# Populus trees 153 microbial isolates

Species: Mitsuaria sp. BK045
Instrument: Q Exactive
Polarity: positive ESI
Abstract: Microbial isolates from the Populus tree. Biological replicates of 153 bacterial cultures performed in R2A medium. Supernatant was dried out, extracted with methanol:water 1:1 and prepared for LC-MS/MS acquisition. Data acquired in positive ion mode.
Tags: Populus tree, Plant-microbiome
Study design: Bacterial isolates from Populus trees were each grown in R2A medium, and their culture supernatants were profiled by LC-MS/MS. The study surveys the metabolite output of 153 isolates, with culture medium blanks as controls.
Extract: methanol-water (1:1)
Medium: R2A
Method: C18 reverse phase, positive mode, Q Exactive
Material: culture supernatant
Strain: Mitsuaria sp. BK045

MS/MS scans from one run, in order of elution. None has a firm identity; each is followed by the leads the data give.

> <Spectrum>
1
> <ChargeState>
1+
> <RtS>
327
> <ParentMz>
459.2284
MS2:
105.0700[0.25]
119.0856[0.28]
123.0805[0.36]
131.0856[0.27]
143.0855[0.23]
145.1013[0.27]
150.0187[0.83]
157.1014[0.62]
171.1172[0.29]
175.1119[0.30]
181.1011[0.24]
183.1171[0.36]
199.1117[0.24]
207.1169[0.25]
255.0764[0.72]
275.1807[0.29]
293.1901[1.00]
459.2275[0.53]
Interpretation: Tentative formulas, best first: C28H31N2O4+ (100% of fragment height). The first would be C28H30N2O4 as [M+H]+. Assuming C28H31N2O4+: fragments: 293.1901 C21H25O+, 275.1807 C21H23+, 255.0764 C14H11N2O3+, 207.1169 C16H15+, 199.1117 C14H15O+, 183.1171 C14H15+, 181.1011 C14H13+, 175.1119 C12H15O+, 171.1172 C13H15+, 157.1014 C12H13+, 150.0187 C7H4NO3+, 145.1013 C11H13+, 143.0855 C11H11+, 131.0856 C10H11+, 123.0805 C8H11O+, 119.0856 C9H11+, 105.0700 C8H9+.

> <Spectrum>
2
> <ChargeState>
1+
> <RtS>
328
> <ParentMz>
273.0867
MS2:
106.0652[0.02]
107.0491[0.02]
120.0207[0.04]
122.0602[0.01]
123.0805[0.02]
125.0599[0.01]
150.0188[1.00] <C7H4NO3+ loss of C7H9NO>
151.0219[0.05]
167.1068[0.01]
169.0863[0.01]
195.1380[0.07]
196.1416[0.01]
227.0820[0.02]
228.1962[0.01]
239.1282[0.02]
245.0924[0.19] <C13H13N2O3+ loss of CO>
255.1593[0.05]
273.0871[0.11] <C14H13N2O4+ (precursor)>
Interpretation: Ion C14H13N2O4+, likely [M+H]+ of C14H12N2O4; structure open.

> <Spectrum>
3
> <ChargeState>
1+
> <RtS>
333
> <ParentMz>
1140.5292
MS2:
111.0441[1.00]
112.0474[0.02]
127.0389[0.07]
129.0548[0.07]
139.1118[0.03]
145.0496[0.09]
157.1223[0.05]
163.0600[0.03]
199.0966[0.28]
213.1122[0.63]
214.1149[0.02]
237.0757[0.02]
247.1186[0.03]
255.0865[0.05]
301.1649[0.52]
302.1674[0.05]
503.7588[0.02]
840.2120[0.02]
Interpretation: By mass alone: 145.0496 C6H9O4+, 129.0548 C6H9O3+, 127.0389 C6H7O3+, 111.0441 C6H7O2+.

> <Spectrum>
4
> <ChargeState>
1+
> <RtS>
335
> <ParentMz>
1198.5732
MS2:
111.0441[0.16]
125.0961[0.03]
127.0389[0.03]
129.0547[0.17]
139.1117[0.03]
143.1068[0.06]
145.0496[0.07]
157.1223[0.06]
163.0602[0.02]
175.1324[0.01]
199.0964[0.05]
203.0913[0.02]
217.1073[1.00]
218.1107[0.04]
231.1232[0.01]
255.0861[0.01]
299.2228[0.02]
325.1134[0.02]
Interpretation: By mass alone: 157.1223 C9H17O2+, 145.0496 C6H9O4+, 143.1068 C8H15O2+, 129.0547 C6H9O3+, 111.0441 C6H7O2+.

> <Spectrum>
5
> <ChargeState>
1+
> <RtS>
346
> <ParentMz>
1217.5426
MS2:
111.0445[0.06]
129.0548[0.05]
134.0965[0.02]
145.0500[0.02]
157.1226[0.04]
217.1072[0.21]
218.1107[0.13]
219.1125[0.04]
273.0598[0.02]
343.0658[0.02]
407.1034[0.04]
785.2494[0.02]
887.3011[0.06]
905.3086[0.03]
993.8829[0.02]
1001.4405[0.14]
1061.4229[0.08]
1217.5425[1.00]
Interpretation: By mass alone: 157.1226 C9H17O2+, 145.0500 C6H9O4+, 134.0965 C9H12N+, 129.0548 C6H9O3+, 111.0445 C6H7O2+.

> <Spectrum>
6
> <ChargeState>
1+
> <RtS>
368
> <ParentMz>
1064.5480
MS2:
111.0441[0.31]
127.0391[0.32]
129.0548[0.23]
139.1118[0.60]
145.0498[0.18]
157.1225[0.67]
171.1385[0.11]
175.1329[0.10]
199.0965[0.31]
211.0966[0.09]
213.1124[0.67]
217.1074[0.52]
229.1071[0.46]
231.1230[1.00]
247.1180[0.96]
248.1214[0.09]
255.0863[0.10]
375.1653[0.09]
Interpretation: By mass alone: 171.1385 C10H19O2+, 157.1225 C9H17O2+, 145.0498 C6H9O4+, 139.1118 C9H15O+, 129.0548 C6H9O3+, 127.0391 C6H7O3+, 111.0441 C6H7O2+.

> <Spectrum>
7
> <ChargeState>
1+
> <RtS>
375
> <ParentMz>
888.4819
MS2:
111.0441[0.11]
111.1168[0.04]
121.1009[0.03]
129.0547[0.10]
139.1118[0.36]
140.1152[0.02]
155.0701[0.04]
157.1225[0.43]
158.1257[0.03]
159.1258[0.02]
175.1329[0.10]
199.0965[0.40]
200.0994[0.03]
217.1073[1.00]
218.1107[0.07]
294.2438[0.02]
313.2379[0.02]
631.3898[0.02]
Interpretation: By mass alone: 157.1225 C9H17O2+, 139.1118 C9H15O+, 129.0547 C6H9O3+, 111.0441 C6H7O2+.

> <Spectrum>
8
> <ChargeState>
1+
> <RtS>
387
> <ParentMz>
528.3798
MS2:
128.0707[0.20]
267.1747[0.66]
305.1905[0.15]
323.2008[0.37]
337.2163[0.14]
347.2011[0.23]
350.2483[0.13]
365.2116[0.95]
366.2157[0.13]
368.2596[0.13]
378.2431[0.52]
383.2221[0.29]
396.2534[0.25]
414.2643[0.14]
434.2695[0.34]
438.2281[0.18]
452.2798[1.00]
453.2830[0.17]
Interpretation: By mass alone: 128.0707 C6H10NO2+.

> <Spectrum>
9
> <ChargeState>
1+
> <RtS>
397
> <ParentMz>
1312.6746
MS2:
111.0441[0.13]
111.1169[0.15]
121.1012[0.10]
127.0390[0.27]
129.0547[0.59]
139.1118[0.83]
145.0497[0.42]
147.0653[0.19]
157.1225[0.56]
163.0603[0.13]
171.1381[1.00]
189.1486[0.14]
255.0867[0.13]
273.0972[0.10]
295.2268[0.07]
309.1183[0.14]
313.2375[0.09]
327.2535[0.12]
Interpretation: By mass alone: 171.1381 C10H19O2+, 163.0603 C6H11O5+, 157.1225 C9H17O2+, 147.0653 C6H11O4+, 145.0497 C6H9O4+, 139.1118 C9H15O+, 129.0547 C6H9O3+, 127.0390 C6H7O3+, 121.1012 C9H13+, 111.1169 C8H15+, 111.0441 C6H7O2+.

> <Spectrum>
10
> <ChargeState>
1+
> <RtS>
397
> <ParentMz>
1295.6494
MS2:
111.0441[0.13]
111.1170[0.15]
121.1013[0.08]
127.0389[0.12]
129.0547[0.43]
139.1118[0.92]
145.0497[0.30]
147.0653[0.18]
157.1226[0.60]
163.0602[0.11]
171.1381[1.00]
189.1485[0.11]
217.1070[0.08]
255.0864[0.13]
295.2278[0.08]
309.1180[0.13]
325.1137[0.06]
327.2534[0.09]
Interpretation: By mass alone: 171.1381 C10H19O2+, 163.0602 C6H11O5+, 157.1226 C9H17O2+, 147.0653 C6H11O4+, 145.0497 C6H9O4+, 139.1118 C9H15O+, 129.0547 C6H9O3+, 127.0389 C6H7O3+, 121.1013 C9H13+, 111.1170 C8H15+, 111.0441 C6H7O2+.

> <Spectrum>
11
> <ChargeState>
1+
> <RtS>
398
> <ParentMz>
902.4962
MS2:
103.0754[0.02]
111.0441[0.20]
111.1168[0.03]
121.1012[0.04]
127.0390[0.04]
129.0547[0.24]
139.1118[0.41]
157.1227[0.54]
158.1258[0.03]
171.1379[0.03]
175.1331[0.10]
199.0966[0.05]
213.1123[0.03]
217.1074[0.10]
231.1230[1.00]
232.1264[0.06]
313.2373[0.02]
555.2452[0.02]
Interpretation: By mass alone: 157.1227 C9H17O2+, 139.1118 C9H15O+, 129.0547 C6H9O3+, 111.0441 C6H7O2+.

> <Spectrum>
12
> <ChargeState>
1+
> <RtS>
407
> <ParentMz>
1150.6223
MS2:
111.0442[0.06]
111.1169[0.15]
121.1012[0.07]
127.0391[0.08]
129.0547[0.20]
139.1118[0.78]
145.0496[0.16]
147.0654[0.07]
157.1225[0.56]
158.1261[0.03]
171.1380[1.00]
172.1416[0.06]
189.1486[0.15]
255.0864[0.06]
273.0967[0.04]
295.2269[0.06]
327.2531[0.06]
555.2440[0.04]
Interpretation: By mass alone: 171.1380 C10H19O2+, 157.1225 C9H17O2+, 147.0654 C6H11O4+, 145.0496 C6H9O4+, 139.1118 C9H15O+, 129.0547 C6H9O3+, 127.0391 C6H7O3+, 121.1012 C9H13+, 111.1169 C8H15+, 111.0442 C6H7O2+.

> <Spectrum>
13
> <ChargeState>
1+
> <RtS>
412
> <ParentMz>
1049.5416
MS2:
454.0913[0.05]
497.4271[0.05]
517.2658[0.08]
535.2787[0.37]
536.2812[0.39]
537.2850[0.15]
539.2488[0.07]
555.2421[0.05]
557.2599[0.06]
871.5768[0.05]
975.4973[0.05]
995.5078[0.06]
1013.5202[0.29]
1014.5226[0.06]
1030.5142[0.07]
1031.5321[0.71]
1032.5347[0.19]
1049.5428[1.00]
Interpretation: Neutral losses: H2O to 1031.5321, 2 H2O to 1013.5202.

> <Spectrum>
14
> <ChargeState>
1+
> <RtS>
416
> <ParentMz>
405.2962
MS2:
101.0597[0.01]
109.0649[0.01]
111.0805[0.01]
111.1169[0.05] <C8H15+>
121.1013[0.06] <C9H13+>
123.0804[0.01]
139.1118[0.27] <C9H15O+>
140.1152[0.02]
157.1223[0.01]
168.1384[0.02]
169.0859[0.01]
196.1333[0.02]
214.1439[1.00] <C11H20NO3+ loss of C9H21NO3>
215.1474[0.07]
228.1599[0.01]
232.1546[0.32] <C11H22NO4+ loss of C9H19NO2>
233.1580[0.03]
Interpretation: Tentative composition C20H41N2O6+. Another ion of the same compound would help confirm this.

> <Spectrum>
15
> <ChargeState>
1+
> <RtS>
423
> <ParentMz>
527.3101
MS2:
114.0550[0.31] <C5H8NO2+>
168.0657[0.91] <C8H10NO3+>
253.1954[0.20] <C19H25+>
263.1798[0.24] <C20H23+>
281.1901[0.25] <C20H25O+>
287.1789[0.09] <C22H23+>
305.1896[0.14] <C22H25O+>
323.2009[0.14] <C22H27O2+>
350.2114[0.11] <C23H28NO2+ loss of C7H15NO4>
368.2227[0.09] <C23H30NO3+ loss of C7H13NO3>
390.2436[0.20] <C26H32NO2+ loss of C4H11NO4>
400.2276[0.66] <C27H30NO2+ loss of C3H13NO4>
401.2311[0.11]
408.2540[0.24] <C26H34NO3+ loss of C4H9NO3>
418.2382[1.00] <C27H32NO3+ loss of C3H11NO3>
419.2412[0.19]
436.2491[0.51] <C27H34NO4+ loss of C3H9NO2>
509.3013[0.11] <C30H41N2O5+ loss of H2O>
Interpretation: Tentative composition C30H43N2O6+.

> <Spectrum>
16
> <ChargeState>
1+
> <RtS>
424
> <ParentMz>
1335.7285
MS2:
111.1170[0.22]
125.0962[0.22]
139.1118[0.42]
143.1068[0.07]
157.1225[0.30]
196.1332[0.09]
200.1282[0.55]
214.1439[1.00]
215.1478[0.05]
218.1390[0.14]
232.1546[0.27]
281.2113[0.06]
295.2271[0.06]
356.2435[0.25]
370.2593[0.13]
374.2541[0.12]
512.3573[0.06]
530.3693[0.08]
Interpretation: By mass alone: 157.1225 C9H17O2+, 143.1068 C8H15O2+, 139.1118 C9H15O+, 125.0962 C8H13O+, 111.1170 C8H15+.

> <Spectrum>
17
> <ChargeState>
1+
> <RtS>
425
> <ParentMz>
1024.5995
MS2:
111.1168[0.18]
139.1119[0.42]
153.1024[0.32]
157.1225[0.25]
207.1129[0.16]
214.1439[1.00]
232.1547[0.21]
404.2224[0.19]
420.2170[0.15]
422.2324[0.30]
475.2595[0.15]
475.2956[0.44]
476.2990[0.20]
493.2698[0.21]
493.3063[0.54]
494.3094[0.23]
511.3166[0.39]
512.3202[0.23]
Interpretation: By mass alone: 157.1225 C9H17O2+, 153.1024 C8H13N2O+, 139.1119 C9H15O+, 111.1168 C8H15+.

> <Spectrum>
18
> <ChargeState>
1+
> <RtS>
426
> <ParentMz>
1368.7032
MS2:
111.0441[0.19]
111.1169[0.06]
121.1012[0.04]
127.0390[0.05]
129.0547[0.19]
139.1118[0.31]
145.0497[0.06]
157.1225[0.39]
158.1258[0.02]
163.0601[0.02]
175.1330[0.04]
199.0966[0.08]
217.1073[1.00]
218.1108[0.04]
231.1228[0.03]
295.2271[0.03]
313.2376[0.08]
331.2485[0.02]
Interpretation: By mass alone: 157.1225 C9H17O2+, 145.0497 C6H9O4+, 139.1118 C9H15O+, 129.0547 C6H9O3+, 111.1169 C8H15+, 111.0441 C6H7O2+.

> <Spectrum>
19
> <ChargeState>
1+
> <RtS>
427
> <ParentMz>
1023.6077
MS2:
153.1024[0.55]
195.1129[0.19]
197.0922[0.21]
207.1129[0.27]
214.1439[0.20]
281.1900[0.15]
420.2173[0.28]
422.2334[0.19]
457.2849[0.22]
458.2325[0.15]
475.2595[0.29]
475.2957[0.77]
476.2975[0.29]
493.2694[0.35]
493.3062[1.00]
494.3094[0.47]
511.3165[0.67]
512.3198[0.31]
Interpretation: By mass alone: 153.1024 C8H13N2O+.

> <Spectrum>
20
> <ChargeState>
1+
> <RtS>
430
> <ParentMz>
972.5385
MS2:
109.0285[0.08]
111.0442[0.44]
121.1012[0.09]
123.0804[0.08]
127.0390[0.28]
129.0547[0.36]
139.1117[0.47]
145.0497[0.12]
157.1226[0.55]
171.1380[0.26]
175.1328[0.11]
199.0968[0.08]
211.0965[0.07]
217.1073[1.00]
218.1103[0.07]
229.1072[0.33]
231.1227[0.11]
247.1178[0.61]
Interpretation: By mass alone: 171.1380 C10H19O2+, 157.1226 C9H17O2+, 145.0497 C6H9O4+, 139.1117 C9H15O+, 129.0547 C6H9O3+, 127.0390 C6H7O3+, 123.0804 C8H11O+, 121.1012 C9H13+, 111.0442 C6H7O2+, 109.0285 C6H5O2+.

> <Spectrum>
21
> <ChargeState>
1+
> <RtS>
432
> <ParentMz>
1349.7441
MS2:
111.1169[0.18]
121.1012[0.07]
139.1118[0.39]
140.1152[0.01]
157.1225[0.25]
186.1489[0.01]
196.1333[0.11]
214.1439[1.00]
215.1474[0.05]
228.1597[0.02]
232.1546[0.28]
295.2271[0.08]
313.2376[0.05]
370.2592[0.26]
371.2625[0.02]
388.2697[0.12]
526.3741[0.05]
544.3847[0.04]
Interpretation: By mass alone: 157.1225 C9H17O2+, 139.1118 C9H15O+, 121.1012 C9H13+, 111.1169 C8H15+.

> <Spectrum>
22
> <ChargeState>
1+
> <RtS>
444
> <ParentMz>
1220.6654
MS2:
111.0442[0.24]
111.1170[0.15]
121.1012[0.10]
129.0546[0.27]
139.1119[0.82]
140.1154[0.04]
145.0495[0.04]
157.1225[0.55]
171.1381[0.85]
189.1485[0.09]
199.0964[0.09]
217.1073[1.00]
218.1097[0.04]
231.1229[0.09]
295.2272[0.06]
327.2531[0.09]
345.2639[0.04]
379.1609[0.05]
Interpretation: By mass alone: 171.1381 C10H19O2+, 157.1225 C9H17O2+, 139.1119 C9H15O+, 129.0546 C6H9O3+, 121.1012 C9H13+, 111.1170 C8H15+, 111.0442 C6H7O2+.

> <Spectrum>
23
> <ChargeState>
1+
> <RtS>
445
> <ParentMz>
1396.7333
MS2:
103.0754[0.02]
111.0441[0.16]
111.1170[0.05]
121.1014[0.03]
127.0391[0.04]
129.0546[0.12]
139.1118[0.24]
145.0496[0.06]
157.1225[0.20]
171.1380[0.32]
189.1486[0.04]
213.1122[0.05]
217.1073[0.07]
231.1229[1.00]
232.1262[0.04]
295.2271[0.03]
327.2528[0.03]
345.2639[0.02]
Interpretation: By mass alone: 171.1380 C10H19O2+, 157.1225 C9H17O2+, 139.1118 C9H15O+, 129.0546 C6H9O3+, 111.1170 C8H15+, 111.0441 C6H7O2+.

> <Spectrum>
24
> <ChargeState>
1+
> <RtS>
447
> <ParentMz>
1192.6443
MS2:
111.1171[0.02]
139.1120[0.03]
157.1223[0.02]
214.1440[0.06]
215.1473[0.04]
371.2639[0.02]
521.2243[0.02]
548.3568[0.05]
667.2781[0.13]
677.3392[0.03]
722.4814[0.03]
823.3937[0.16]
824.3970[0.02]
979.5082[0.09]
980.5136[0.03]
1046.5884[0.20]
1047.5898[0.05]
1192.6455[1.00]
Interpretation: Neutral losses: C6H10O4 to 1046.5884. By mass alone: 157.1223 C9H17O2+, 139.1120 C9H15O+, 111.1171 C8H15+.

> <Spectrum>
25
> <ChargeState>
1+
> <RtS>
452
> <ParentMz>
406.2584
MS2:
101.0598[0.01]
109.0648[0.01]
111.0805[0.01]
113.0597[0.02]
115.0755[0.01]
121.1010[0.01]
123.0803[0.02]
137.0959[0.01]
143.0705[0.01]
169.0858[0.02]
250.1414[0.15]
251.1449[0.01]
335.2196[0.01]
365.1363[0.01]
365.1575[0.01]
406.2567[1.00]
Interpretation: By mass alone: 123.0803 C8H11O+, 115.0755 C6H11O2+, 113.0597 C6H9O2+, 111.0805 C7H11O+, 109.0648 C7H9O+, 101.0598 C5H9O2+.
